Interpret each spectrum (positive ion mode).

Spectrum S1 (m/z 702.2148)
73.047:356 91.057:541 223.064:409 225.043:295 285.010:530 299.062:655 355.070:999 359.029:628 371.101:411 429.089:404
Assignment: Reads as siloxane background ion. RT = 223 s Energy setting: 30.

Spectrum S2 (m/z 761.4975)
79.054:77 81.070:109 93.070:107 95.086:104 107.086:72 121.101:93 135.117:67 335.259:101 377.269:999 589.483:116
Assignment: Ion formula probably C40H74O11P+. RT = 222 s Energy setting: 30.
Fragment ions: 79.054 C6H7+ | 81.070 C6H9+ | 93.070 C7H9+ | 95.086 C7H11+ | 107.086 C8H11+ | 135.117 C10H15+ | 335.259 C21H35O3+ | 377.269 C23H37O4+ | 589.483 C37H65O5+

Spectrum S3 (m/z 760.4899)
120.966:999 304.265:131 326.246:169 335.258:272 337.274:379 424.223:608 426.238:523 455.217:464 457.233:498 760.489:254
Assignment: Ion formula C41H72NNaO8P+; adduct and structure open. Likely class: Glycerophospholipids. RT = 212 s Energy setting: 30.
Fragment ions: 304.265 C20H34NO+ | 335.258 C21H35O3+ | 337.274 C21H37O3+ | 424.223 C20H36NNaO5P+ | 426.238 C20H38NNaO5P+ | 455.217 C21H37NaO7P+ | 457.233 C21H39NaO7P+ | 760.489 C41H72NNaO8P+ (precursor)

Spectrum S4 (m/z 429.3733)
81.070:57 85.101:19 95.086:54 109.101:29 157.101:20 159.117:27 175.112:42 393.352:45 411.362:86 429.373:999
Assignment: [M+H]+ of C29H48O2; a weak lead is CCC(CCC(C)C1CCC2C3C(=O)C=C4CC(O)CCC4(C)C3CCC12C)C(C)C or something close to it. Likely class: Steroids and steroid derivatives. RT = 222 s Energy setting: 30.
Fragment ions: 81.070 C6H9+ | 85.101 C6H13+ | 95.086 C7H11+ | 109.101 C8H13+ | 157.101 C12H13+ | 159.117 C12H15+ | 175.112 C12H15O+ | 393.352 C29H45+ | 411.362 C29H47O+ | 429.373 C29H49O2+ (precursor)
Chance of each structure for C29H48O2 [M+H]+: 0.24 CCC(CCC(C)C1CCC2C3C(=O)C=C4CC(O)CCC4(C)C3CCC12C)C(C)C | 0.10 6alpha-hydroxystigmast-4-en-3-one, CCC(CCC(C)C1CCC2C3CC(O)C4=CC(=O)CCC4(C)C3CCC12C)C(C)C | 0.05 CCC(CCC(C)C1CCC2C3C(C=O)=C4CC(O)CCC4(C)C3CCC12C)C(C)C | 0.61 something else

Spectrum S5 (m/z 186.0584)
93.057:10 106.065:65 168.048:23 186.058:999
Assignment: Ion formula probably C8H12NO2S+. This spectrum alone may not be enough to confirm it. RT = 229 s Energy setting: 30.
Fragment ions: 93.057 C6H7N+• | 106.065 C7H8N+ | 168.048 C8H10NOS+ | 186.058 C8H12NO2S+ (precursor)

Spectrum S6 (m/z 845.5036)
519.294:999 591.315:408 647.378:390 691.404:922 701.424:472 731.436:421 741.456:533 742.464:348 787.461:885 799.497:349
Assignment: Precursor loses CH2O2 to 799.497. RT = 217 s Energy setting: 30.

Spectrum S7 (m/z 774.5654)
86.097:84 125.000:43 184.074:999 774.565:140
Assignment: Likely the lipid PC 34:2;O (C42H80NO9P, [M+H]+). RT = 211 s Energy setting: 30.
Fragment ions: 86.097 C5H12N+ | 125.000 C2H6O4P+ | 184.074 C5H15NO4P+ | 774.565 C42H81NO9P+ (precursor)

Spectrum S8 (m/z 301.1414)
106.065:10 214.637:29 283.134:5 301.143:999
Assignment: Ion formula C16H22NaO4+; adduct and structure open. This ion alone may not settle the call. RT = 219 s Energy setting: 30.

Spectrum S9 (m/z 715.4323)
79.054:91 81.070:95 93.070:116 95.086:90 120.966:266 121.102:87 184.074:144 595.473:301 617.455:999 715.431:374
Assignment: Likely the lipid PA 36:6 (C39H65O8P, [M+Na]+). RT = 229 s Energy setting: 30.
Fragment ions: 79.054 C6H7+ | 81.070 C6H9+ | 93.070 C7H9+ | 95.086 C7H11+ | 184.074 C9H12O4+• | 617.455 C39H62NaO4+ | 715.431 C39H65NaO8P+ (precursor)

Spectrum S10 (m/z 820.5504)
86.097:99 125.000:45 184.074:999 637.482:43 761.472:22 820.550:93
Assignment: Likely the lipid PC 38:7;O (C46H78NO9P, [M+H]+). RT = 222 s Energy setting: 30.
Fragment ions: 86.097 C5H12N+ | 125.000 C2H6O4P+ | 184.074 C5H15NO4P+ | 637.482 C34H70O8P+ | 820.550 C46H79NO9P+ (precursor)

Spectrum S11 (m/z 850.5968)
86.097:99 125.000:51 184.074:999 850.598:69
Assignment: Ion C48H85NO9P+, likely [M+H]+ of C48H84NO9P; structure open. RT = 221 s Energy setting: 30.
Fragment ions: 86.097 C5H12N+ | 125.000 C2H6O4P+ | 184.074 C5H15NO4P+ | 850.598 C48H85NO9P+ (precursor)

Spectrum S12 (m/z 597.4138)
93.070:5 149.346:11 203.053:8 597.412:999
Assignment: Ion formula probably C35H58NaO6+. A better scan would help confirm this. RT = 217 s Energy setting: 30.
Fragment ions: 93.070 C7H9+ | 203.053 C6H12NaO6+ | 597.412 C35H58NaO6+ (precursor)
Chance of each structure for C35H58O6 [M+Na]+: 0.10 Clerosterol glucoside, C=C(C)C(CC)CCC(C)C1CCC2C3CC=C4CC(OC5OC(CO)C(O)C(O)C5O)CCC4(C)C3CCC12C | 0.90 something else

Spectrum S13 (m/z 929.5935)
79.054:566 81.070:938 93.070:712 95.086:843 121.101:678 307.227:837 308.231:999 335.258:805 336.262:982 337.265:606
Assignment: Low-mass fragments fit 95.086 C7H11+, 93.070 C7H9+, 81.070 C6H9+, 79.054 C6H7+. RT = 214 s Energy setting: 30.

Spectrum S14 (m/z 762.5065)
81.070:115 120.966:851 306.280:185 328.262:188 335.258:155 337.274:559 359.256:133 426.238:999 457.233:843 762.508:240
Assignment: [M+Na]+ of C41H74NO8P; a weak lead is LNAPE 18:2/N-18:2, CCCCCC=CCC=CCCCCCCCC(=O)NCCOP(=O)(O)OCC(O)COC(=O)CCCCCCCC=CCC=CCCCCC or something close to it. RT = 227 s Energy setting: 30.
Fragment ions: 81.070 C6H9+ | 306.280 C20H36NO+ | 328.262 C20H35NNaO+ | 335.258 C21H35O3+ | 337.274 C21H37O3+ | 359.256 C21H36NaO3+ | 426.238 C20H38NNaO5P+ | 457.233 C21H39NaO7P+ | 762.508 C41H74NNaO8P+ (precursor)
Chance of each structure for C41H74NO8P [M+Na]+: 0.68 LNAPE 18:2/N-18:2, CCCCCC=CCC=CCCCCCCCC(=O)NCCOP(=O)(O)OCC(O)COC(=O)CCCCCCCC=CCC=CCCCCC | 0.32 something else

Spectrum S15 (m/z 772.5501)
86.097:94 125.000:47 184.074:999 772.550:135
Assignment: Likely the lipid PC 34:3;O (C42H78NO9P, [M+H]+). RT = 220 s Energy setting: 30.
Fragment ions: 86.097 C5H12N+ | 125.000 C2H6O4P+ | 184.074 C5H15NO4P+ | 772.550 C42H79NO9P+ (precursor)

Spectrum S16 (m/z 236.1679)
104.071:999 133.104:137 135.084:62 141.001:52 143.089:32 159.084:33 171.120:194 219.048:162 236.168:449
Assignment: Ranked ion formulas (unconfirmed): C11H26NO2S+ (score 0.68, explains 77%). Under C11H26NO2S+: fragment formulas: 171.120 C10H19S+, 135.084 C6H15OS+, 133.104 C7H17S+, 104.071 C4H10NO2+. RT = 215 s Energy setting: 30.

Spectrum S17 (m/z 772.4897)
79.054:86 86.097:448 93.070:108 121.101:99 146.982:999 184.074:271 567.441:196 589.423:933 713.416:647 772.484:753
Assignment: Precursor loses C3H9N to 713.416. Low-mass fragments fit 93.070 C7H9+, 86.097 C5H12N+, 79.054 C6H7+. RT = 213 s Energy setting: 30.

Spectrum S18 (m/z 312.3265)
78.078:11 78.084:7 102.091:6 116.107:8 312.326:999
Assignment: Ion formula C20H42NO+; adduct and structure open. A better scan would help confirm this. RT = 217 s Energy setting: 30.

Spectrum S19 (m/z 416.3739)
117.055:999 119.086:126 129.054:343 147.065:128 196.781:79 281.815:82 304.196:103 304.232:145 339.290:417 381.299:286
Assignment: Ion formula probably C24H50NO4+. RT = 208 s Energy setting: 30.
Fragment ions: 117.055 C5H9O3+ | 119.086 C9H11+ | 129.054 C6H9O3+ | 147.065 C6H11O4+ | 339.290 C21H39O3+

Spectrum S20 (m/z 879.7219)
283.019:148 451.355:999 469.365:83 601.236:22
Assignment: Ion C58H96NaO4+, likely [2M+Na]+ of C29H48O2; structure open. Likely class: Steroids and steroid derivatives. This ion alone may not settle the call. RT = 224 s Energy setting: 30.
Fragment ions: 451.355 C29H48NaO2+ | 469.365 C29H50NaO3+

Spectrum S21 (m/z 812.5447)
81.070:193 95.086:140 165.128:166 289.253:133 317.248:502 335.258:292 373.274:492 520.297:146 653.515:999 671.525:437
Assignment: Ion formula probably C44H79NO10P+. RT = 208 s Energy setting: 30.
Fragment ions: 81.070 C6H9+ | 95.086 C7H11+ | 165.128 C11H17O+ | 289.253 C20H33O+ | 317.248 C21H33O2+ | 335.258 C21H35O3+ | 373.274 C24H37O3+ | 520.297 C29H45O6P+• | 671.525 C42H71O6+

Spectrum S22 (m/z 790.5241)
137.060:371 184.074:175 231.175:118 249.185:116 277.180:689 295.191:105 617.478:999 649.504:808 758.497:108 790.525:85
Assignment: Ion formula probably C41H77NO11P+. RT = 215 s Energy setting: 30.
Fragment ions: 137.060 C8H9O2+ | 184.074 C5H15NO4P+ | 231.175 C16H23O+ | 249.185 C16H25O2+ | 277.180 C17H25O3+ | 295.191 C17H27O4+ | 617.478 C38H65O6+ | 649.504 C39H69O7+ | 758.497 C40H73NO10P+ | 790.525 C41H77NO11P+ (precursor)

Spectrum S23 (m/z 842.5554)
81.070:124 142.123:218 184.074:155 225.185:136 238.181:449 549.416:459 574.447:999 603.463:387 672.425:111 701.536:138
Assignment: Precursor loses C2H8NO4P to 701.536. Low-mass fragments fit 142.123 C8H16NO+, 81.070 C6H9+. RT = 218 s Energy setting: 30.

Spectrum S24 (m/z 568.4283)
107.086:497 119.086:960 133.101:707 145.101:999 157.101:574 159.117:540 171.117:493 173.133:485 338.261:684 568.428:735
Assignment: Low-mass fragments fit 173.133 C13H17+, 171.117 C13H15+, 159.117 C12H15+, 157.101 C12H13+, 145.101 C11H13+, 133.101 C10H13+, 119.086 C9H11+, 107.086 C8H11+. Ranked ion formulas (unconfirmed): C36H59NO2P+ (score 0.32, explains 100%). RT = 225 s Energy setting: 30.

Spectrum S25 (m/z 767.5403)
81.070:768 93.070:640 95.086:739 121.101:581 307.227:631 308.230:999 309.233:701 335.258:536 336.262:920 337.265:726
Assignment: Low-mass fragments fit 95.086 C7H11+, 93.070 C7H9+, 81.070 C6H9+. RT = 232 s Energy setting: 30.

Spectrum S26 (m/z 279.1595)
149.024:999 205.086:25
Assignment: [M+H]+ of C16H22O4; a weak lead is Dibutyl phthalate, CCCCOC(=O)c1ccccc1C(=O)OCCCC or something close to it. RT = 221 s Energy setting: 30.
Fragment ions: 149.024 C8H5O3+
Chance of each structure for C16H22O4 [M+H]+: 0.44 Dibutyl phthalate, CCCCOC(=O)c1ccccc1C(=O)OCCCC | 0.07 Diisobutyl phthalate, CC(C)COC(=O)c1ccccc1C(=O)OCC(C)C | 0.05 Octyl hydrogen phthalate, CCCCCCCCOC(=O)c1ccccc1C(=O)O | 0.04 MEHP, CCCCC(CC)COC(=O)c1ccccc1C(=O)O | 0.40 something else

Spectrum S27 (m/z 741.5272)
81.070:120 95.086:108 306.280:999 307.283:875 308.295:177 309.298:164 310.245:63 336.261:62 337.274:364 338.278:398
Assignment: [M+H]+ of C41H74NO8P; a weak lead is LNAPE 18:2/N-18:2, CCCCCC=CCC=CCCCCCCCC(=O)NCCOP(=O)(O)OCC(O)COC(=O)CCCCCCCC=CCC=CCCCCC or something close to it. Likely class: Glycerophospholipids. What was isolated is the M+1 isotope of that ion. RT = 228 s Energy setting: 30.

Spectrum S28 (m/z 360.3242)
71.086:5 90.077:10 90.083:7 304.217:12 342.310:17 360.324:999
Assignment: Ion formula C22H43NNaO+; adduct and structure open. This ion alone may not settle the call. RT = 221 s Energy setting: 30.

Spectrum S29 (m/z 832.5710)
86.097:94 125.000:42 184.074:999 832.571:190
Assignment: Ion formula probably C44H83NO11P+. RT = 212 s Energy setting: 30.
Fragment ions: 86.097 C5H12N+ | 125.000 C2H6O4P+ | 184.074 C5H15NO4P+ | 832.571 C44H83NO11P+ (precursor)

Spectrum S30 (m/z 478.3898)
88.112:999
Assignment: Ion formula C29H52NO4+; adduct and structure open. Likely class: Steroids and steroid derivatives. A better scan would help confirm this. RT = 208 s Energy setting: 30.
Fragment ions: 88.112 C5H14N+

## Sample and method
Organism: Arabidopsis thaliana
Instrument: Thermo Q Exactive HF hybrid Orbitrap
Material: plant tissue
Method: lipidomics, CSH C18, positive mode
Study: Arabidopsis Nit1 knockout metabolomics
